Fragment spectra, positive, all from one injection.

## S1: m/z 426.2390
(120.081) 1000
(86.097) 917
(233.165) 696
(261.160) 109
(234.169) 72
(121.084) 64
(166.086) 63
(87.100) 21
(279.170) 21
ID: [M+H]+ of C24H31N3O4; a weak lead is Leu-Phe-Phe, CC(C)CC(N)C(=O)NC(Cc1ccccc1)C(=O)NC(Cc1ccccc1)C(=O)O or something close to it. Class: Polypeptides. Confidence 0.53. RT = 215 s.
Assigned peaks: 261.160 = C15H21N2O2+ | 233.165 = C14H21N2O+ | 166.086 = C9H12NO2+ | 120.081 = C8H10N+ | 86.097 = C5H12N+
Structure candidates for C24H31N3O4 [M+H]+, most likely first: Phe-Leu-Phe, CC(C)CC(NC(=O)C(N)Cc1ccccc1)C(=O)NC(Cc1ccccc1)C(=O)O, p=0.25 | Leu-Phe-Phe, CC(C)CC(N)C(=O)NC(Cc1ccccc1)C(=O)NC(Cc1ccccc1)C(=O)O, p=0.14 | Phe-Phe-Leu, CC(C)CC(NC(=O)C(Cc1ccccc1)NC(=O)C(N)Cc1ccccc1)C(=O)O, p=0.04 | Phe-Ile-Phe, CCC(C)C(NC(=O)C(N)Cc1ccccc1)C(=O)NC(Cc1ccccc1)C(=O)O, p=0.03 | other, p=0.54

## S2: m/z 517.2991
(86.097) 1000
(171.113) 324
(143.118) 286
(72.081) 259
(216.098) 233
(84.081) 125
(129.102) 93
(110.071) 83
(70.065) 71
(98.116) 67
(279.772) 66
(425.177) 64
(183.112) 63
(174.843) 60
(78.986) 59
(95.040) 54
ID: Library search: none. No confident formula. By mass alone: 171.113 C8H15N2O2+, 143.118 C7H15N2O+, 129.102 C6H13N2O+, 110.071 C5H8N3+, 86.097 C5H12N+, 84.081 C5H10N+, 72.081 C4H10N+, 70.065 C4H8N+. Commonly read as 86.097 (leucine or isoleucine immonium), though other structures fit. RT = 125 s

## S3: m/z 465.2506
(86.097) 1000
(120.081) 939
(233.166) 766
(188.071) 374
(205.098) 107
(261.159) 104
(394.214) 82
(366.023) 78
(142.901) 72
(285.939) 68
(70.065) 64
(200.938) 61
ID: C26H33N4O4+; most likely C26H32N4O4 as [M+H]+. No structure assigned. Confidence 0.99. RT = 219 s.
Assigned peaks: 261.159 = C15H21N2O2+ | 233.166 = C14H21N2O+ | 205.098 = C11H13N2O2+ | 188.071 = C11H10NO2+ | 120.081 = C8H10N+ | 86.097 = C5H12N+ | 70.065 = C4H8N+
Structure candidates for C26H32N4O4 [M+H]+, most likely first: CCC(C)C(NC(=O)C(N)Cc1ccccc1)C(=O)NC(Cc1c[nH]c2ccccc12)C(=O)O, p=0.30 | CCC(C)C(N)C(=O)NC(Cc1ccccc1)C(=O)NC(Cc1c[nH]c2ccccc12)C(=O)O, p=0.05 | other, p=0.65

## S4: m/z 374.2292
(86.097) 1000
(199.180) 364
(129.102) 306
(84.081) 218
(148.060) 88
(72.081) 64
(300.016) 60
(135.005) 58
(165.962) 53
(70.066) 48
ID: [M+H]+ of C17H31N3O6; a weak lead is Ile-Ile-Glu, CCC(C)C(N)C(=O)NC(C(=O)NC(CCC(=O)O)C(=O)O)C(C)CC or something close to it. Confidence 0.51. RT = 113 s.
Assigned peaks: 199.180 = C11H23N2O+ | 148.060 = C5H10NO4+ | 135.005 = C2H3N2O5+ | 129.102 = C6H13N2O+ | 86.097 = C5H12N+ | 84.081 = C5H10N+ | 72.081 = C4H10N+ | 70.066 = C4H8N+
Structure candidates for C17H31N3O6 [M+H]+, most likely first: Ile-Ile-Glu, CCC(C)C(N)C(=O)NC(C(=O)NC(CCC(=O)O)C(=O)O)C(C)CC, p=0.16 | Leu-Leu-Glu, CC(C)CC(N)C(=O)NC(CC(C)C)C(=O)NC(CCC(=O)O)C(=O)O, p=0.10 | Ile-Leu-Glu, CCC(C)C(N)C(=O)NC(CC(C)C)C(=O)NC(CCC(=O)O)C(=O)O, p=0.07 | Leu-Ile-Glu, CCC(C)C(NC(=O)C(N)CC(C)C)C(=O)NC(CCC(=O)O)C(=O)O, p=0.05 | other, p=0.62

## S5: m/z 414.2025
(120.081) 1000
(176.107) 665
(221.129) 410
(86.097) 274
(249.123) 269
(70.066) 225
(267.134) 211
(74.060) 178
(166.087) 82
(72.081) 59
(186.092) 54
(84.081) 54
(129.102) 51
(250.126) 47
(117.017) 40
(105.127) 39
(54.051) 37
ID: Likely Phe-Thr-Phe, CC(O)C(NC(=O)C(N)Cc1ccccc1)C(=O)NC(Cc1ccccc1)C(=O)O or a close isomer (C22H27N3O5, [M+H]+). Class: Polypeptides. Confidence 0.72. RT = 192 s.
Assigned peaks: 267.134 = C13H19N2O4+ | 249.123 = C13H17N2O3+ | 221.129 = C12H17N2O2+ | 176.107 = C11H14NO+ | 166.087 = C9H12NO2+ | 129.102 = C6H13N2O+ | 120.081 = C8H10N+ | 86.097 = C5H12N+ | 84.081 = C5H10N+ | 74.060 = C3H8NO+ | 72.081 = C4H10N+ | 70.066 = C4H8N+
Structure candidates for C22H27N3O5 [M+H]+, most likely first: Phe-Thr-Phe, CC(O)C(NC(=O)C(N)Cc1ccccc1)C(=O)NC(Cc1ccccc1)C(=O)O, p=0.72 | other, p=0.28

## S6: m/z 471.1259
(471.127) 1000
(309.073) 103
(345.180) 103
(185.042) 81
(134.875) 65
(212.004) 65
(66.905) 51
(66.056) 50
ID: Composition C22H24NaO10+; not identified further. RT = 233 s

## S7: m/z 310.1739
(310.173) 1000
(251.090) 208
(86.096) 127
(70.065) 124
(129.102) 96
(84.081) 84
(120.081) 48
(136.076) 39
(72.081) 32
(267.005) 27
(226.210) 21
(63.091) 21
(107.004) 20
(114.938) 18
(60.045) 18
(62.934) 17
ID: C13H25N3NaO4+; most likely C13H25N3O4 as [M+Na]+. No structure assigned. A better scan would help confirm this. Confidence 0.86. RT = 144 s.
Assigned peaks: 310.173 = C13H25N3NaO4+ (precursor) | 136.076 = C8H10NO+ | 129.102 = C6H13N2O+ | 120.081 = C8H10N+ | 86.096 = C5H12N+ | 84.081 = C5H10N+ | 72.081 = C4H10N+ | 70.065 = C4H8N+ | 60.045 = C2H6NO+

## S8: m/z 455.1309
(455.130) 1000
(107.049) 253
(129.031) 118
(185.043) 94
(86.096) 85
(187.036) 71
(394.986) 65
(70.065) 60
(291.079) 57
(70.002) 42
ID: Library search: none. No confident formula. By mass alone: 107.049 C7H7O+, 86.096 C5H12N+, 70.065 C4H8N+. Commonly read as 86.096 (leucine or isoleucine immonium), 70.065 (proline immonium), though other structures fit. RT = 228 s

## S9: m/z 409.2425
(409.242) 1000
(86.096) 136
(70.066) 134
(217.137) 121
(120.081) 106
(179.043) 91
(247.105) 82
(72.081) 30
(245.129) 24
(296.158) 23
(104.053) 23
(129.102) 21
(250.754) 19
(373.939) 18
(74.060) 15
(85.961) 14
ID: C18H34N4NaO5+; most likely C18H34N4O5 as [M+Na]+. No structure assigned. This ion alone may not settle the call. Confidence 0.80. RT = 196 s.
Assigned peaks: 409.242 = C18H34N4NaO5+ (precursor) | 296.158 = C12H23N3NaO4+ | 247.105 = C11H16N2NaO3+ | 179.043 = C6H8N2NaO3+ | 129.102 = C6H13N2O+ | 120.081 = C8H10N+ | 86.096 = C5H12N+ | 74.060 = C3H8NO+ | 72.081 = C4H10N+ | 70.066 = C4H8N+

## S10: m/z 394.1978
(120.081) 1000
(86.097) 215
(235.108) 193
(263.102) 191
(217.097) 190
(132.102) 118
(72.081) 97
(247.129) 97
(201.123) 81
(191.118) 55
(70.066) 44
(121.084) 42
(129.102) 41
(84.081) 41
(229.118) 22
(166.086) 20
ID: C19H28N3O6+; most likely C19H27N3O6 as [M+H]+. No structure assigned. Class: Polypeptides. Confidence 0.99. RT = 184 s.
Assigned peaks: 263.102 = C13H15N2O4+ | 247.129 = C10H19N2O5+ | 235.108 = C12H15N2O3+ | 217.097 = C12H13N2O2+ | 201.123 = C9H17N2O3+ | 191.118 = C11H15N2O+ | 132.102 = C6H14NO2+ | 129.102 = C6H13N2O+ | 120.081 = C8H10N+ | 86.097 = C5H12N+ | 84.081 = C5H10N+ | 72.081 = C4H10N+ | 70.066 = C4H8N+
Structure candidates for C19H27N3O6 [M+H]+, most likely first: Phe-Asp-Ile, CCC(C)C(NC(=O)C(CC(=O)O)NC(=O)C(N)Cc1ccccc1)C(=O)O, p=0.19 | Phe-Asp-Leu, CC(C)CC(NC(=O)C(CC(=O)O)NC(=O)C(N)Cc1ccccc1)C(=O)O, p=0.13 | other, p=0.68

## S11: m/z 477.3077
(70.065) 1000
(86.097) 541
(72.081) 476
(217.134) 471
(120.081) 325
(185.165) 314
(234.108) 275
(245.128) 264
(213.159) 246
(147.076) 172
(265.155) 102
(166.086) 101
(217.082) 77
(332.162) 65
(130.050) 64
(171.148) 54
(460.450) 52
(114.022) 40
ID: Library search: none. Candidate ion formulas, none certain: C25H41N4O5+ (92% of fragment height). By mass alone: 147.076 C5H11N2O3+, 130.050 C5H8NO3+, 120.081 C8H10N+, 86.097 C5H12N+, 72.081 C4H10N+, 70.065 C4H8N+. Commonly read as 120.081 (phenylalanine immonium), 86.097 (leucine or isoleucine immonium), 70.065 (proline immonium), though other structures fit. RT = 204 s

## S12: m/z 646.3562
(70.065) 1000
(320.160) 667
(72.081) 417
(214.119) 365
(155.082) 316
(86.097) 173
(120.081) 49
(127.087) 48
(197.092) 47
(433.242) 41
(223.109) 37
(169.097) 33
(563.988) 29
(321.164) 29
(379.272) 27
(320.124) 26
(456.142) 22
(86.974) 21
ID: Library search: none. No confident formula. By mass alone: 155.082 C7H11N2O2+, 86.097 C5H12N+, 72.081 C4H10N+, 70.065 C4H8N+. Commonly read as 86.097 (leucine or isoleucine immonium), 70.065 (proline immonium), though other structures fit. RT = 205 s

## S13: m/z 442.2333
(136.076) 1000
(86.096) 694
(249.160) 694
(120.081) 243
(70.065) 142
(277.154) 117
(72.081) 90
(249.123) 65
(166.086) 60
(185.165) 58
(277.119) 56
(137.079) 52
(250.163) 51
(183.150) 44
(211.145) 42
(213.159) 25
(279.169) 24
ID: C24H32N3O5+; most likely C24H31N3O5 as [M+H]+. No structure assigned. Class: Carboxylic acids and derivatives. Confidence 0.98. RT = 195 s.
Assigned peaks: 277.154 = C15H21N2O3+ | 277.119 = C14H17N2O4+ | 249.160 = C14H21N2O2+ | 249.123 = C13H17N2O3+ | 211.145 = C11H19N2O2+ | 185.165 = C10H21N2O+ | 183.150 = C10H19N2O+ | 166.086 = C9H12NO2+ | 136.076 = C8H10NO+ | 120.081 = C8H10N+ | 86.096 = C5H12N+ | 72.081 = C4H10N+ | 70.065 = C4H8N+
Structure candidates for C24H31N3O5 [M+H]+, most likely first: Tyr-Leu-Phe, CC(C)CC(NC(=O)C(N)Cc1ccc(O)cc1)C(=O)NC(Cc1ccccc1)C(=O)O, p=0.06 | Tyr-Phe-Leu, CC(C)CC(NC(=O)C(Cc1ccccc1)NC(=O)C(N)Cc1ccc(O)cc1)C(=O)O, p=0.05 | Tyr-Phe-Ile, CCC(C)C(NC(=O)C(Cc1ccccc1)NC(=O)C(N)Cc1ccc(O)cc1)C(=O)O, p=0.04 | other, p=0.85

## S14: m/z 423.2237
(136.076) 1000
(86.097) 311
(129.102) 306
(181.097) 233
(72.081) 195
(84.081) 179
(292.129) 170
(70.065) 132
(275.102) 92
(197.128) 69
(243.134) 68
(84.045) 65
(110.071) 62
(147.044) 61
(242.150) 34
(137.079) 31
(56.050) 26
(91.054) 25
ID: [M+H]+ of C20H30N4O6; a weak lead is Tyr-Gln-Leu, CC(C)CC(NC(=O)C(CCC(N)=O)NC(=O)C(N)Cc1ccc(O)cc1)C(=O)O or something close to it. Class: Carboxylic acids and derivatives. Confidence 0.52. RT = 154 s.
Assigned peaks: 292.129 = C14H18N3O4+ | 275.102 = C14H15N2O4+ | 243.134 = C11H19N2O4+ | 197.128 = C10H17N2O2+ | 181.097 = C9H13N2O2+ | 147.044 = C9H7O2+ | 136.076 = C8H10NO+ | 129.102 = C6H13N2O+ | 110.071 = C5H8N3+ | 86.097 = C5H12N+ | 84.081 = C5H10N+ | 84.045 = C4H6NO+ | 72.081 = C4H10N+ | 70.065 = C4H8N+
Structure candidates for C20H30N4O6 [M+H]+, most likely first: Tyr-Gln-Leu, CC(C)CC(NC(=O)C(CCC(N)=O)NC(=O)C(N)Cc1ccc(O)cc1)C(=O)O, p=0.34 | Tyr-Gln-Ile, CCC(C)C(NC(=O)C(CCC(N)=O)NC(=O)C(N)Cc1ccc(O)cc1)C(=O)O, p=0.11 | other, p=0.55

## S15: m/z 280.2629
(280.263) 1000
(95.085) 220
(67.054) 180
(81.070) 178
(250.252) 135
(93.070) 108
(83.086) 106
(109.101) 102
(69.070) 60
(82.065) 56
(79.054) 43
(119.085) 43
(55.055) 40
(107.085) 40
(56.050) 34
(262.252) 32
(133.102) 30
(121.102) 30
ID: Tentatively the lipid SPB 18:2;O2 (C18H35NO2, [M+H-H2O]+). Confidence 0.66. RT = 339 s.
Assigned peaks: 280.263 = C18H34NO+ (precursor) | 250.252 = C17H32N+ loss of CH2O | 133.102 = C10H13+ | 121.102 = C9H13+ | 119.085 = C9H11+ | 109.101 = C8H13+ | 107.085 = C8H11+ | 95.085 = C7H11+ | 93.070 = C7H9+ | 83.086 = C6H11+ | 82.065 = C5H8N+ | 81.070 = C6H9+ | 79.054 = C6H7+ | 69.070 = C5H9+ | 67.054 = C5H7+ | 56.050 = C3H6N+ | 55.055 = C4H7+

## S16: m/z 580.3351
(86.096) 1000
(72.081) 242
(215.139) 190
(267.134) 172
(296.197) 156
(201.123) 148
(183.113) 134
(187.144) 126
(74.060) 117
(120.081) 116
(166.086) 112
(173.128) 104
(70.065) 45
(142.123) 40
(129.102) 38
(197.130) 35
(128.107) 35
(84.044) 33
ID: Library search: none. Candidate ion formulas, none certain: C28H46N5O8+ (97% of fragment height). By mass alone: 173.128 C8H17N2O2+, 120.081 C8H10N+, 86.096 C5H12N+, 74.060 C3H8NO+, 72.081 C4H10N+. Commonly read as 86.096 (leucine or isoleucine immonium), though other structures fit. RT = 199 s

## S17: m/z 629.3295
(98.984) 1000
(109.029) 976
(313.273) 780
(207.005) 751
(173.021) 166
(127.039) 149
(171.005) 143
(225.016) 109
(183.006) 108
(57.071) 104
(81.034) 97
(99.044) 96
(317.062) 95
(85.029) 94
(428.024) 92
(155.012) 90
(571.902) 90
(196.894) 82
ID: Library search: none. Candidate ion formulas, none certain: C28H54O13P+ (80% of fragment height); C33H50NaO10+ (80% of fragment height). If right, neutral C28H53O13P, [M+H]+. If C28H54O13P+: fragments: 317.062 C9H18O10P+, 313.273 C19H37O3+, 225.016 C6H10O7P+, 207.005 C6H8O6P+, 183.006 C4H8O6P+, 173.021 C3H10O6P+, 171.005 C3H8O6P+, 127.039 C6H7O3+, 109.029 C6H5O2+, 99.044 C5H7O2+, 98.984 H4O4P+, 85.029 C4H5O2+, 81.034 C5H5O+, 57.071 C4H9+. RT = 370 s

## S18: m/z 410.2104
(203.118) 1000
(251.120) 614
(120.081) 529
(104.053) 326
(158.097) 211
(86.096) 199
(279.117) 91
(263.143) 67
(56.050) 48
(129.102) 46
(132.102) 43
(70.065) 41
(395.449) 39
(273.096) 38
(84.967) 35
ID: C20H32N3O4S+; most likely C20H31N3O4S as [M+H]+. No structure assigned. Class: Polypeptides. Confidence 0.92. RT = 203 s.
Assigned peaks: 279.117 = C14H19N2O2S+ | 251.120 = C13H19N2OS+ | 203.118 = C12H15N2O+ | 158.097 = C11H12N+ | 132.102 = C6H14NO2+ | 129.102 = C6H13N2O+ | 120.081 = C8H10N+ | 104.053 = C4H10NS+ | 86.096 = C5H12N+ | 70.065 = C4H8N+ | 56.050 = C3H6N+
Structure candidates for C20H31N3O4S [M+H]+, most likely first: Met-Phe-Leu, CSCCC(N)C(=O)NC(Cc1ccccc1)C(=O)NC(CC(C)C)C(=O)O, p=0.30 | Met-Phe-Ile, CCC(C)C(NC(=O)C(Cc1ccccc1)NC(=O)C(N)CCSC)C(=O)O, p=0.06 | other, p=0.64

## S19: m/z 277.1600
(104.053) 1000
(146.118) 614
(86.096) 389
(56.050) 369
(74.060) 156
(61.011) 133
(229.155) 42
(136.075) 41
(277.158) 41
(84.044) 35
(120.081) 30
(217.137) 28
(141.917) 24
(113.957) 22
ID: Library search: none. No confident formula. By mass alone: 146.118 C7H16NO2+, 86.096 C5H12N+, 74.060 C3H8NO+, 56.050 C3H6N+. Commonly read as 86.096 (leucine or isoleucine immonium), though other structures fit. RT = 180 s

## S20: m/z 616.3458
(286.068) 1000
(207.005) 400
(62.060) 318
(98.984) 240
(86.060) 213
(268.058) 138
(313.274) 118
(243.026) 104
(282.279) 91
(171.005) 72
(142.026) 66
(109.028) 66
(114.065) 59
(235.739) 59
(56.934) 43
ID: Best ion formula, uncertain: C27H55NO12P+. Confidence 0.81. RT = 359 s.
Assigned peaks: 313.274 = C19H37O3+ | 286.068 = C8H17NO8P+ | 282.279 = C18H36NO+ | 268.058 = C8H15NO7P+ | 243.026 = C6H12O8P+ | 207.005 = C6H8O6P+ | 171.005 = C3H8O6P+ | 142.026 = C2H9NO4P+ | 109.028 = C6H5O2+ | 98.984 = H4O4P+ | 86.060 = C4H8NO+ | 62.060 = C2H8NO+

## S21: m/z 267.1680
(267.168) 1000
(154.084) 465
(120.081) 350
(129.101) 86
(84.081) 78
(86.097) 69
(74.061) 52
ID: [M+Na]+ of C12H24N2O3; a weak lead is Leucylleucine, CC(C)CC(N)C(=O)NC(CC(C)C)C(=O)O or something close to it. Class: Carboxylic acids and derivatives. Confidence 0.56. RT = 129 s.
Assigned peaks: 267.168 = C12H24N2NaO3+ (precursor) | 154.084 = C6H13NNaO2+ | 120.081 = C8H10N+ | 86.097 = C5H12N+ | 84.081 = C5H10N+ | 74.061 = C3H8NO+
Structure candidates for C12H24N2O3 [M+Na]+, most likely first: Isoleucylisoleucine, CCC(C)C(N)C(=O)NC(C(=O)O)C(C)CC, p=0.06 | H-Ile-Leu-OH, CCC(C)C(N)C(=O)NC(CC(C)C)C(=O)O, p=0.04 | Leucylleucine, CC(C)CC(N)C(=O)NC(CC(C)C)C(=O)O, p=0.04 | other, p=0.86

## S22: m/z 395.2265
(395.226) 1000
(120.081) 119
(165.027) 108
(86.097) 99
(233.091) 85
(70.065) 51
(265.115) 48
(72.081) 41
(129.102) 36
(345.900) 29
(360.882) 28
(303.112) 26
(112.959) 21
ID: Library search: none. No confident formula. By mass alone: 129.102 C6H13N2O+, 120.081 C8H10N+, 86.097 C5H12N+, 72.081 C4H10N+, 70.065 C4H8N+. Commonly read as 120.081 (phenylalanine immonium), 86.097 (leucine or isoleucine immonium), 70.065 (proline immonium), though other structures fit. RT = 191 s

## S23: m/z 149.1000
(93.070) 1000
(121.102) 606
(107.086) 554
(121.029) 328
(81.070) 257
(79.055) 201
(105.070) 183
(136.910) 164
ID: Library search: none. No confident formula. RT = 321 s

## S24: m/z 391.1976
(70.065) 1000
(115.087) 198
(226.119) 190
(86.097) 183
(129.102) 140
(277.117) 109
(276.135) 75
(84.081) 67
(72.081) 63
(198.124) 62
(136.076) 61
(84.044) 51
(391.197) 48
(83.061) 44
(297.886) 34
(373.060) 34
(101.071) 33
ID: Likely Pro-Gln-Phe, NC(=O)CCC(NC(=O)C1CCCN1)C(=O)NC(Cc1ccccc1)C(=O)O or a close isomer (C19H26N4O5, [M+H]+). Class: Carboxylic acids and derivatives. Confidence 0.75. RT = 125 s.
Assigned peaks: 391.197 = C19H27N4O5+ (precursor) | 277.117 = C14H17N2O4+ | 276.135 = C14H18N3O3+ | 226.119 = C10H16N3O3+ | 198.124 = C9H16N3O2+ | 136.076 = C8H10NO+ | 129.102 = C6H13N2O+ | 115.087 = C5H11N2O+ | 86.097 = C5H12N+ | 84.081 = C5H10N+ | 84.044 = C4H6NO+ | 83.061 = C4H7N2+ | 72.081 = C4H10N+ | 70.065 = C4H8N+
Structure candidates for C19H26N4O5 [M+H]+, most likely first: Pro-Gln-Phe, NC(=O)CCC(NC(=O)C1CCCN1)C(=O)NC(Cc1ccccc1)C(=O)O, p=0.75 | other, p=0.25

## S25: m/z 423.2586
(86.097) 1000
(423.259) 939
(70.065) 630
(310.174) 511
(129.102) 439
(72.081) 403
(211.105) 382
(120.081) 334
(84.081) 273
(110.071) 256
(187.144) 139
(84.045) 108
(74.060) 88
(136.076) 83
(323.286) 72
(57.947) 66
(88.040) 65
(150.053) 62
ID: Best ion formula, uncertain: C19H36N4NaO5+. Confidence 0.56. RT = 167 s.
Assigned peaks: 423.259 = C19H36N4NaO5+ (precursor) | 310.174 = C13H25N3NaO4+ | 211.105 = C8H16N2NaO3+ | 187.144 = C9H19N2O2+ | 150.053 = C6H9NNaO2+ | 136.076 = C8H10NO+ | 129.102 = C6H13N2O+ | 120.081 = C8H10N+ | 110.071 = C5H8N3+ | 88.040 = C3H6NO2+ | 86.097 = C5H12N+ | 84.081 = C5H10N+ | 84.045 = C4H6NO+ | 74.060 = C3H8NO+ | 72.081 = C4H10N+ | 70.065 = C4H8N+

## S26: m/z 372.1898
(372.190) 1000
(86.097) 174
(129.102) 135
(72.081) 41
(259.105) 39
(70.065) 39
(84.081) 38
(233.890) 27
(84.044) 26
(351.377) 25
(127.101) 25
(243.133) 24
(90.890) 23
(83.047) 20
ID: [M+Na]+ of C18H27N3O4; a weak lead is Leu-Ala-Phe, CC(C)CC(N)C(=O)NC(C)C(=O)NC(Cc1ccccc1)C(=O)O or something close to it. This ion alone may not settle the call. Confidence 0.50. RT = 187 s.
Assigned peaks: 372.190 = C18H27N3NaO4+ (precursor) | 259.105 = C12H16N2NaO3+ | 243.133 = C11H19N2O4+ | 129.102 = C6H13N2O+ | 86.097 = C5H12N+ | 84.081 = C5H10N+ | 84.044 = C4H6NO+ | 83.047 = C3H8NaO+ | 72.081 = C4H10N+ | 70.065 = C4H8N+

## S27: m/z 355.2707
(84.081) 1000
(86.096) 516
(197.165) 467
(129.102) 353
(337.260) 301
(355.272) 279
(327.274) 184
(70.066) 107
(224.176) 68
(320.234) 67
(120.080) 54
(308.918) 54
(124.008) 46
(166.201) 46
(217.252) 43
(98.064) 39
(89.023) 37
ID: C18H35N4O3+; most likely C18H34N4O3 as [M+H]+. No structure assigned. Confidence 0.70. RT = 177 s.
Assigned peaks: 355.272 = C18H35N4O3+ (precursor) | 337.260 = C18H33N4O2+ loss of H2O | 327.274 = C17H35N4O2+ loss of CO | 320.234 = C18H30N3O2+ loss of H2O + NH3 | 224.176 = C12H22N3O+ | 197.165 = C11H21N2O+ | 129.102 = C6H13N2O+ | 120.080 = C8H10N+ | 86.096 = C5H12N+ | 84.081 = C5H10N+ | 70.066 = C4H8N+

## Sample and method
Organism: Rattus
Acquired on: Q Exactive
Preparation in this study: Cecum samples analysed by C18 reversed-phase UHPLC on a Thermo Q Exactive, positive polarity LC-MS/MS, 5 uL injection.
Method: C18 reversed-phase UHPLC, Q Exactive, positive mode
Material: cecum
Data set: SEED - Rat Cecum
